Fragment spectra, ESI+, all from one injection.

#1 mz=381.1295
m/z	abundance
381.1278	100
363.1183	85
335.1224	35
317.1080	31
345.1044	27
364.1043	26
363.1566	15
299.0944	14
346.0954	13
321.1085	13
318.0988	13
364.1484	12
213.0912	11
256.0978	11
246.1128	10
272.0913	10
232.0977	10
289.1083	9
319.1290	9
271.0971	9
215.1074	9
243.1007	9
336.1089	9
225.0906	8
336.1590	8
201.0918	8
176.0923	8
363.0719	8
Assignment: Mass differences fit NH3 to 364.1043, CH3NO to 336.1089, C2H4O2 to 321.1085. Formula: undetermined. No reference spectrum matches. Observed at 1.9 min.

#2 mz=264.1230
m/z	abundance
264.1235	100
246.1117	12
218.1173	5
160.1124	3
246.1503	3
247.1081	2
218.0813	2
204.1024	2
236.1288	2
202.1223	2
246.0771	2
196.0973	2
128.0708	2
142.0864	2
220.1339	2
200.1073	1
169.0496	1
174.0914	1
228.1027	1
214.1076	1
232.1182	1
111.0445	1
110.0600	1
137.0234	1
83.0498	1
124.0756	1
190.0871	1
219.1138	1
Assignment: Composition C14H18NO4+; not identified further. Observed at 1.9 min.

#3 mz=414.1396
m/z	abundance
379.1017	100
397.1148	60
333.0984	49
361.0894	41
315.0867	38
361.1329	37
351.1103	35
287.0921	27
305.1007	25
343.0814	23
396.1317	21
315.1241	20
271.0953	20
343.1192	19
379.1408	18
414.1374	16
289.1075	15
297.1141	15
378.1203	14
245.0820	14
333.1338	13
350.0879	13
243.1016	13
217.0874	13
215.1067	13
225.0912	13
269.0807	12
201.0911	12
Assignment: Ion C18H24NO10+, likely [M+NH4]+ of C18H20O10; structure open. Observed at 1.9 min.

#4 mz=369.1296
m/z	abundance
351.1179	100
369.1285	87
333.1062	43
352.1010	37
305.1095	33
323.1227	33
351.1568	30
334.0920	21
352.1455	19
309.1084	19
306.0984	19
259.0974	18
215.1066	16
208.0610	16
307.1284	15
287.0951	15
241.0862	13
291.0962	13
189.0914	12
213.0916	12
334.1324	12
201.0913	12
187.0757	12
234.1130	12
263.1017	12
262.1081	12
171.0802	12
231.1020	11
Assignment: Composition C16H21N2O8+; not identified further. This scan alone may not settle the call. Observed at 1.9 min.

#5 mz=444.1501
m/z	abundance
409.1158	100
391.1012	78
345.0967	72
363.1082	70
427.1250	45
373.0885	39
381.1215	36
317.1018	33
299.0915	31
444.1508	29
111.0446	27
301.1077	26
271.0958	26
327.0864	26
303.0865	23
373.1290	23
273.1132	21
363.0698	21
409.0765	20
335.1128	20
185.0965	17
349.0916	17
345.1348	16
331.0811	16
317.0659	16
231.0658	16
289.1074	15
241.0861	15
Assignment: Ion C19H26NO11+, likely [M+NH4]+ of C19H22O11; structure open. Observed at 2.0 min.

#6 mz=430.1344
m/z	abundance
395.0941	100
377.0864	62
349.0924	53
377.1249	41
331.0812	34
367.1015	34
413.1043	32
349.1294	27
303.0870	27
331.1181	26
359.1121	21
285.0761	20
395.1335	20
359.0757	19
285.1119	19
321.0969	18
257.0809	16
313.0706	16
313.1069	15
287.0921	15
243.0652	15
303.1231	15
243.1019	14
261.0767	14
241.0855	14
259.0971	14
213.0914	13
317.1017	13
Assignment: Ion C18H24NO11+, likely [M+NH4]+ of C18H20O11; structure open. Observed at 2.0 min.

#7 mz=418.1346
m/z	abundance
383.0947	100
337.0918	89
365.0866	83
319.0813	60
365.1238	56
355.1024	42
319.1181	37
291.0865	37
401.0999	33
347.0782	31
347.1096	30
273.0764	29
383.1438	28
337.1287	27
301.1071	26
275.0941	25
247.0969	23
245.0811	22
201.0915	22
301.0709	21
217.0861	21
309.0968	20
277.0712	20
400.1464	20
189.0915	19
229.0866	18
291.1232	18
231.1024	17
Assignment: Best ion formula, uncertain: C17H24NO11+. (p = 0.85). Observed at 2.0 min.
Peak formulas, by exact mass: 355.1024 C16H19O9+ (CH5NO2 lost) | 347.0782 C17H15O8+ (H9NO3 lost) | 337.0918 C16H17O8+ (CH7NO3 lost) | 319.0813 C16H15O7+ (CH9NO4 lost) | 301.0709 C16H13O6+ (CH11NO5 lost) | 291.1232 C16H19O5+ (CH5NO6 lost) | 291.0865 C15H15O6+ (C2H9NO5 lost) | 277.0712 C14H13O6+ (C3H11NO5 lost) | 273.0764 C15H13O5+ (C2H11NO6 lost) | 247.0969 C14H15O4+ (C3H9NO7 lost) | 245.0811 C14H13O4+ (C3H11NO7 lost) | 231.1024 C14H15O3+ (C3H9NO8 lost) | 229.0866 C14H13O3+ (C3H11NO8 lost) | 217.0861 C13H13O3+ | 201.0915 C13H13O2+ | 189.0915 C12H13O2+

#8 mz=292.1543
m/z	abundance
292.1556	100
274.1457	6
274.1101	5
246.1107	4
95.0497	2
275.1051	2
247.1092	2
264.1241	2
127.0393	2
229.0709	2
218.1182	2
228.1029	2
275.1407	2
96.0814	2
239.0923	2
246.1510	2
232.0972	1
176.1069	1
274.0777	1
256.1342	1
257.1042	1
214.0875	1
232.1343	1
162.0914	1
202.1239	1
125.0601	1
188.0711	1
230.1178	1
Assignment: Ion C16H22NO4+, likely [M+H]+ of C16H21NO4; structure open. (p = 0.77). Observed at 2.0 min.
Peak formulas, by exact mass: 292.1556 C16H22NO4+ (precursor) | 264.1241 C14H18NO4+ (C2H4 lost) | 256.1342 C16H18NO2+ (2 H2O lost) | 232.1343 C14H18NO2+ (C2H4O2 lost) | 232.0972 C13H14NO3+ (C3H8O lost) | 230.1178 C14H16NO2+ (C2H6O2 lost) | 228.1029 C14H14NO2+ (C2H8O2 lost) | 218.1182 C13H16NO2+ (C3H6O2 lost) | 214.0875 C13H12NO2+ (C3H10O2 lost) | 202.1239 C13H16NO+ (C3H6O3 lost) | 188.0711 C11H10NO2+ (C5H12O2 lost) | 176.1069 C11H14NO+ (C5H8O3 lost) | 162.0914 C10H12NO+ (C6H10O3 lost) | 127.0393 C6H7O3+ (C10H15NO lost) | 125.0601 C7H9O2+ (C9H13NO2 lost) | 96.0814 C6H10N+ (C10H12O4 lost) | 95.0497 C6H7O+ (C10H15NO3 lost)
Structure candidates for C16H21NO4 [M+H]+, most likely first: 4-cyano-4-(3,4-dimethoxyphenyl)-5-methylhexanoic acid, COc1ccc(C(C#N)(CCC(=O)O)C(C)C)cc1OC 0.11 | CCOC(=O)c1c(CC)[nH]c2c(c1=O)C(=O)CC(C)(C)C2 0.04 | none of these 0.85

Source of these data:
Source given for the study: environmental samples
Mass spectrometer: Q Exactive
Preparation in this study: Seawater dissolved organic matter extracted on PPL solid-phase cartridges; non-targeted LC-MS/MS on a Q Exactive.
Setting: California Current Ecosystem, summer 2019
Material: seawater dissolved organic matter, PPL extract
Extract: PPL solid-phase extraction
Study: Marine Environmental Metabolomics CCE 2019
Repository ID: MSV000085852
